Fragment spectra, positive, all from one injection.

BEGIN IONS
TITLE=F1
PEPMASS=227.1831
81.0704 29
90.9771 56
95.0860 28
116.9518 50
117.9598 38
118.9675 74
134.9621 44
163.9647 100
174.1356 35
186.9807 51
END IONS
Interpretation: Best ion formula, uncertain: C13H24NO2+. The selected precursor is its M+1 isotope peak. It comes off at 14.5 min.

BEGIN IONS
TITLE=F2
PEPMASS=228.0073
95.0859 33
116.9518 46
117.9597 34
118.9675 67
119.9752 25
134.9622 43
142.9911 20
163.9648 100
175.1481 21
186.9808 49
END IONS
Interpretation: Reads as inorganic or metal-containing ion. It comes off at 14.6 min.

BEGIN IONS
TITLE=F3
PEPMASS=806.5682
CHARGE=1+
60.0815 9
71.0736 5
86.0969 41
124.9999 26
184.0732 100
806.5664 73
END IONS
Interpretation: Formula: undetermined. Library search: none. It comes off at 14.6 min.

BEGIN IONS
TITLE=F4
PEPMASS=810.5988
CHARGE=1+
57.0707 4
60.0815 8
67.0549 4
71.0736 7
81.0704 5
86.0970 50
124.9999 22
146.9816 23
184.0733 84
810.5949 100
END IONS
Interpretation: Formula: undetermined. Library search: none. It comes off at 14.6 min.

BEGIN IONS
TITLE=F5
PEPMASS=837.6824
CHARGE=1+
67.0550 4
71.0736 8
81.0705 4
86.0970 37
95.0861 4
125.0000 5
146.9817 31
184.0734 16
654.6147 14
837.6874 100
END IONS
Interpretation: Formula: undetermined. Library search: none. It comes off at 14.6 min.

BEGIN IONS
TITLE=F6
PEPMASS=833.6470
57.0707 19 C4H9+
67.0549 13 C5H7+
71.0736 21
81.0704 11 C6H9+
86.0970 95 C5H12N+
91.0546 14 C7H7+
95.0859 14 C7H11+
125.0001 11
146.9816 100 C2H5NaO4P+
184.0732 31
END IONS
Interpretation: Likely formula C47H91N2O6P ([M+Na]+, ion C47H91N2NaO6P+). This scan alone may not settle the call. It comes off at 14.7 min.

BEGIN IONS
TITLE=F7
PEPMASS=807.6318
60.0815 9 C3H10N+
71.0737 8
86.0970 60 C5H12N+
87.1002 6
98.9847 4
124.9999 29
146.9817 21 C2H5NaO4P+
184.0733 100
185.0768 11
624.5724 4
END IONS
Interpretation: Best ion formula, uncertain: C45H89N2NaO6P+. It comes off at 14.7 min.

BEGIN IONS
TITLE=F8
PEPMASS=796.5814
57.0706 15 C4H9+
69.0705 10 C5H9+
71.0736 14
71.0861 11 C5H11+
81.0705 10 C6H9+
86.0969 92 C5H12N+
104.1073 12 C5H14NO+
124.9998 22 C2H6O4P+
146.9816 69
184.0732 100 C5H15NO4P+
END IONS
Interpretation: Best ion formula, uncertain: C45H83NO8P+. It comes off at 14.7 min.

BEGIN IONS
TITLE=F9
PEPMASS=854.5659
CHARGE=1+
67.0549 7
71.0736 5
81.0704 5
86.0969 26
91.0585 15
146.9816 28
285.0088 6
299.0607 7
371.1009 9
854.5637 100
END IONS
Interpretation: Formula: undetermined. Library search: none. It comes off at 14.7 min.

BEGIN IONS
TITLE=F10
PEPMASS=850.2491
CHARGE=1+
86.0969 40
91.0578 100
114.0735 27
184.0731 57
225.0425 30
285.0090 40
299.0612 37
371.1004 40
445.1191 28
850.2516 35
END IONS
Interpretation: Formula: undetermined. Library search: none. It comes off at 14.8 min.

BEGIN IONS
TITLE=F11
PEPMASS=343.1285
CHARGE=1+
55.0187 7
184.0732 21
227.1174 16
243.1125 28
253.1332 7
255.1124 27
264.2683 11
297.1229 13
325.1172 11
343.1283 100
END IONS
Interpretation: Formula: undetermined. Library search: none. It comes off at 14.8 min.

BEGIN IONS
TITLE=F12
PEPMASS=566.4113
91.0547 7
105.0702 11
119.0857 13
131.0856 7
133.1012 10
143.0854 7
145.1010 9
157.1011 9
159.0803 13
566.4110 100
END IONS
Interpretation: Formula: undetermined. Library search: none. It comes off at 15.0 min.

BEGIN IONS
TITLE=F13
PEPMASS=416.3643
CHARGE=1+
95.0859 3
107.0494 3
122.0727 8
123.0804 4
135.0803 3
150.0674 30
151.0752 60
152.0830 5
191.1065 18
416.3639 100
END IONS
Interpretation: Formula: undetermined. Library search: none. It comes off at 15.0 min.

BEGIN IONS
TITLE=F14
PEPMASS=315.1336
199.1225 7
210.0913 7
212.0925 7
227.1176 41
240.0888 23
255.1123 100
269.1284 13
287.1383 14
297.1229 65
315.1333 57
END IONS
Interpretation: Ion formula C17H19N2O4+; adduct and structure open. It comes off at 15.0 min.

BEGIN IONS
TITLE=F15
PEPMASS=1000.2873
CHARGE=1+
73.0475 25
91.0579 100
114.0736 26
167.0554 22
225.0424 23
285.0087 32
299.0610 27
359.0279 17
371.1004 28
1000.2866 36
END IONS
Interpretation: Reads as siloxane background ion. It comes off at 15.0 min.

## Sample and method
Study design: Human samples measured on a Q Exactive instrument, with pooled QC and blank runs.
Run type: pooled QC
Method: Q Exactive
Study: data grenoble-08-06-2020-blabla
Keywords: chu
Repository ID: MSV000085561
